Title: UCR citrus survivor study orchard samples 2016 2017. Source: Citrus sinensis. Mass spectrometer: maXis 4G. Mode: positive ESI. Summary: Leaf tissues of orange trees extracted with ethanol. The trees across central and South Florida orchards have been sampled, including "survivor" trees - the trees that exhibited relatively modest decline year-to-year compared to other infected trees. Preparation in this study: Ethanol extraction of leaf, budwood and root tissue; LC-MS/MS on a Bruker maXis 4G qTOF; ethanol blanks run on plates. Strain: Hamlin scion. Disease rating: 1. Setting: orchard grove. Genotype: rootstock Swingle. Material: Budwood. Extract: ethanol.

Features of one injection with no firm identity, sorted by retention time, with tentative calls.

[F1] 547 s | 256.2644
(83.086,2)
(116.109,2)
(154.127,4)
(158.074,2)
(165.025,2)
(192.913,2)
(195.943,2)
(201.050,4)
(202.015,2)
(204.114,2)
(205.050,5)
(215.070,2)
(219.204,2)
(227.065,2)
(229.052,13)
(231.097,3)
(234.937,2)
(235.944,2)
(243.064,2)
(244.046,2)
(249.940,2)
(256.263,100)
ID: Ion formula probably C16H34NO+. A better scan would help confirm this.

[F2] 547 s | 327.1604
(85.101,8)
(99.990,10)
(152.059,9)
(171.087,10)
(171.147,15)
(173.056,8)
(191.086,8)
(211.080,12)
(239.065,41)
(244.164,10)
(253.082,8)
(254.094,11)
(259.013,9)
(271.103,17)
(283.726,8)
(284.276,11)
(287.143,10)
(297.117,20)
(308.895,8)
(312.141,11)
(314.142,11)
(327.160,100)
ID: The ion is C20H23O4+. A better scan would help confirm this. Some main peaks are unassigned, so the spectrum may be mixed.

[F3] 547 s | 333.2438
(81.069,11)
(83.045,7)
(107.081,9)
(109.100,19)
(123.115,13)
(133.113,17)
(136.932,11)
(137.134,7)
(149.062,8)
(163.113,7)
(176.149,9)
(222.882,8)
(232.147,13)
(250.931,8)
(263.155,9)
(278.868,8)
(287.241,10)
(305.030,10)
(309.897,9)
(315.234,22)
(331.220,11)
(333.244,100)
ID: Ion formula probably C21H33O3+.

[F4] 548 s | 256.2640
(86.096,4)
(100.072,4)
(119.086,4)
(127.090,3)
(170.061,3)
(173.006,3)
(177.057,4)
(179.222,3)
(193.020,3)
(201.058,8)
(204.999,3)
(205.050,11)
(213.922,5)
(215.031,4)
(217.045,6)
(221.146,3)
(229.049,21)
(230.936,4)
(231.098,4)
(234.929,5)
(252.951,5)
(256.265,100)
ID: Ion formula probably C16H34NO+. A better scan would help confirm this.

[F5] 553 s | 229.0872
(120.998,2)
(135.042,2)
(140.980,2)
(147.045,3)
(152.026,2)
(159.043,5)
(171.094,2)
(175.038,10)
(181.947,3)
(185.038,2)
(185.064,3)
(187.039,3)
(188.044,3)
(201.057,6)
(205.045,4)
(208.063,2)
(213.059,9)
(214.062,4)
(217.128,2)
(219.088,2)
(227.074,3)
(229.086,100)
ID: Ion formula probably C14H13O3+.

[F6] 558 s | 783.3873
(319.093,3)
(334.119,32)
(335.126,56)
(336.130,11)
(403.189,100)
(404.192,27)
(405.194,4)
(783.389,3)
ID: Ion formula probably C48H56NaO8+.
Fragment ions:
- 335.126: C19H20NaO4+
- 783.389: C48H56NaO8+ precursor

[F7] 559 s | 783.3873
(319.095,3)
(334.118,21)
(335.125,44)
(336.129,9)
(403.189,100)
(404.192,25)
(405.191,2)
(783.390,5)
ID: Ion formula probably C48H56NaO8+. Class: Coumarins and derivatives.
Fragment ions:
- 335.125: C19H20NaO4+
- 783.390: C48H56NaO8+ precursor

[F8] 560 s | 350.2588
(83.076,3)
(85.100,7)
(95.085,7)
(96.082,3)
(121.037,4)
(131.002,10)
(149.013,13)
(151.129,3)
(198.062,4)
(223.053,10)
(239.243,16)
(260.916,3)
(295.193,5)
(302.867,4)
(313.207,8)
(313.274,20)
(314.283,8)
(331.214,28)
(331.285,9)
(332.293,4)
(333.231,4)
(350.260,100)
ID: Losses from the precursor: HCl to 314.283. Small ions: 96.082 C6H10N+, 85.100 C6H13+. No confident formula. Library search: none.

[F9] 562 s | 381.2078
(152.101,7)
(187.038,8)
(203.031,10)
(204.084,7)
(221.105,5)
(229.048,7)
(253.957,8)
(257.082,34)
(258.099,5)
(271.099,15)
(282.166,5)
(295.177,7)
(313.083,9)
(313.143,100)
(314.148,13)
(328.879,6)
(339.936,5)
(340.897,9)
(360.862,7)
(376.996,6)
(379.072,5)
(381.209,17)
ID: Likely formula C24H28O4 ([M+H]+, ion C24H29O4+). Class: Coumarins and derivatives. A better scan would help confirm this.
Candidates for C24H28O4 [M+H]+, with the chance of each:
- Ponfolin, C=CC(C)(C)Oc1c2c(c(C(C)(C)C=C)c3oc(=O)ccc13)OC(C)(C)C=C2: 39%
- Clausarin, C=CC(C)(C)c1cc2c(O)c3c(c(C(C)(C)C=C)c2oc1=O)OC(C)(C)C=C3: 5%
- something else: 56%
Fragment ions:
- 187.038: C11H7O3+
- 257.082: C15H13O4+
- 271.099: C16H15O4+
- 313.143: C19H21O4+
- 381.209: C24H29O4+ precursor

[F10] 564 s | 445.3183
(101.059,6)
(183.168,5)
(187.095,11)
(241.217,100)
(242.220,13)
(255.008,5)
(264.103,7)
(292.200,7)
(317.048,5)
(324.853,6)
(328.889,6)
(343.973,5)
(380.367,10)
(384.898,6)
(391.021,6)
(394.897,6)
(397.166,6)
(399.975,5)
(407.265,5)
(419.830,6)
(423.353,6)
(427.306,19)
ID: Ranked ion formulas (unconfirmed): C25H41N4O3+ (37% of fragment height). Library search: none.

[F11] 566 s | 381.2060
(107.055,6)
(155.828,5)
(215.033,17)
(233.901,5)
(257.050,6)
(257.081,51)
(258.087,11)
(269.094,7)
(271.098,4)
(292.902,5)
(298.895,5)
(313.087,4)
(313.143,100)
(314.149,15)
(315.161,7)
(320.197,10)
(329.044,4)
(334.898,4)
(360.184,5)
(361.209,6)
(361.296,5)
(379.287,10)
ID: Ion formula probably C24H29O4+.
Fragment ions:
- 215.033: C12H7O4+
- 257.081: C15H13O4+
- 271.098: C16H15O4+
- 313.143: C19H21O4+
- 315.161: C19H23O4+

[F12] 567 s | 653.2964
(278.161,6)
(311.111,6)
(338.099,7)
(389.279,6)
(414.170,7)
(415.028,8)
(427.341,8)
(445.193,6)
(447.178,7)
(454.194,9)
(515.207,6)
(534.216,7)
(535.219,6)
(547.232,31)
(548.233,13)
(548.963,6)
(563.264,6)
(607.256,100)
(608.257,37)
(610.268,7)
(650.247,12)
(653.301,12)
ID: Ion formula probably C37H41N4O7+.
Fragment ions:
- 278.161: C12H24NO6+
- 311.111: C15H19O7+
- 515.207: C31H31O7+
- 607.256: C35H35N4O6+
- 653.301: C37H41N4O7+ precursor

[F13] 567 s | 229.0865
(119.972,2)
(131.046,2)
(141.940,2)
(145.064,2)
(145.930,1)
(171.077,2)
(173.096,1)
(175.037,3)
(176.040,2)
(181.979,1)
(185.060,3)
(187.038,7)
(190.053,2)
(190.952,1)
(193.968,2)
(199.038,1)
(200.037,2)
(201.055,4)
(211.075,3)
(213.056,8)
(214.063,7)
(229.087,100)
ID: The ion is C14H13O3+.

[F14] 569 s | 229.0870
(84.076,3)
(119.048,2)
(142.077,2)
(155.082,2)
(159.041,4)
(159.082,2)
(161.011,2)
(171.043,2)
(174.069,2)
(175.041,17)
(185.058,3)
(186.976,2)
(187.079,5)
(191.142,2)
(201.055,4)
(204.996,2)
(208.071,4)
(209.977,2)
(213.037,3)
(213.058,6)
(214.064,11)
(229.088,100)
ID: Ion formula probably C14H13O3+.

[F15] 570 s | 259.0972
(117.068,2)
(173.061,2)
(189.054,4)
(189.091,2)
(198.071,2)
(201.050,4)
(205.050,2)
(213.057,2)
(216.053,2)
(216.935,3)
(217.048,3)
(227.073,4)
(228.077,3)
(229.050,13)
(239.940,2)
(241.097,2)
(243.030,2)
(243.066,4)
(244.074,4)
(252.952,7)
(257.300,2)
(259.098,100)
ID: Tentatively Xanthoxyletin, COc1c2c(cc3oc(=O)ccc13)OC(C)(C)C=C2 or a related isomer (C15H14O4, [M+H]+).

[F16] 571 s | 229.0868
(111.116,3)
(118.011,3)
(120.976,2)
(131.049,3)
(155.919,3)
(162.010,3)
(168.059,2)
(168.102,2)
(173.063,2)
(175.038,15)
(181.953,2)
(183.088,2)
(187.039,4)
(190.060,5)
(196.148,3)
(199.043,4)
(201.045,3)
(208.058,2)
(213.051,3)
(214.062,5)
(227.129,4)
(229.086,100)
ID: Small ions: 111.116 C8H15+. No confident formula. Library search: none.

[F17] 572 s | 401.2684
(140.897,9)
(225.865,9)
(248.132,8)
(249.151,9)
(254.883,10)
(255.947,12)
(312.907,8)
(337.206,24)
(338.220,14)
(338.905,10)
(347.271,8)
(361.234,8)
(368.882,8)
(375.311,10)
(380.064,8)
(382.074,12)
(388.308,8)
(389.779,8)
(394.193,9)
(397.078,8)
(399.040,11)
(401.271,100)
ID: Ion formula probably C23H38NaO4+. This ion alone may not settle the call.

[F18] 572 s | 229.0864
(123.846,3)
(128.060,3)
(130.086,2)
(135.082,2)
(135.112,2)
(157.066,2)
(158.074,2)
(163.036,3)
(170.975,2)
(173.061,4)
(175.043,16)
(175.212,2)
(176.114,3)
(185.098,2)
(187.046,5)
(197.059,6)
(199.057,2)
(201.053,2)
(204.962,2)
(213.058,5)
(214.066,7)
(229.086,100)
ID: The ion is C14H13O3+.

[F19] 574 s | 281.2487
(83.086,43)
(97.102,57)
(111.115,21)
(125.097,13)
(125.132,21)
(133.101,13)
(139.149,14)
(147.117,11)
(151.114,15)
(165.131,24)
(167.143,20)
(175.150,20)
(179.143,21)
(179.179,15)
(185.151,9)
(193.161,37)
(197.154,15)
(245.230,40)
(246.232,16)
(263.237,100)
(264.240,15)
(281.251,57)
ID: Likely formula C18H32O2 ([M+H]+, ion C18H33O2+). Class: Fatty Acyls.
Fragment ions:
- 83.086: C6H11+
- 97.102: C7H13+
- 125.097: C8H13O+
- 125.132: C9H17+
- 133.101: C10H13+
- 139.149: C10H19+
- 147.117: C11H15+
- 167.143: C11H19O+
- 179.143: C12H19O+
- 179.179: C13H23+
- 197.154: C12H21O2+
- 263.237: C18H31O+
- 281.251: C18H33O2+ precursor

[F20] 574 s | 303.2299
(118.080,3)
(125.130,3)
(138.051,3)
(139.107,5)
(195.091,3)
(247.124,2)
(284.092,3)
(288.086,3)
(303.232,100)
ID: The ion is C18H32NaO2+. This ion alone may not settle the call.

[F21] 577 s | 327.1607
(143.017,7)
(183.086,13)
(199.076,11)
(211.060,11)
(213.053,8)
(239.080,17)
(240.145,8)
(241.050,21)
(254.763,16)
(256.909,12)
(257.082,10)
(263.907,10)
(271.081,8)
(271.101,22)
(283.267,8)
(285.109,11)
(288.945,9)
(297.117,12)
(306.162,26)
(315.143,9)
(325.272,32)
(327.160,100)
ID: Ion formula probably C20H23O4+. A better scan would help confirm this. Some main peaks are unassigned, so the spectrum may be mixed.

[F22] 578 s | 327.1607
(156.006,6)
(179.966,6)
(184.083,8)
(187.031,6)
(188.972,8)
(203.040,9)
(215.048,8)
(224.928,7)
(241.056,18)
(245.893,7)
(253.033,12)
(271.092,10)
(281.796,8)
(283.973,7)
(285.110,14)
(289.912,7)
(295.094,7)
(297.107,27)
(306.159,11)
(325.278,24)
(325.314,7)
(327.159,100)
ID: The ion is C20H23O4+. A better scan would help confirm this.
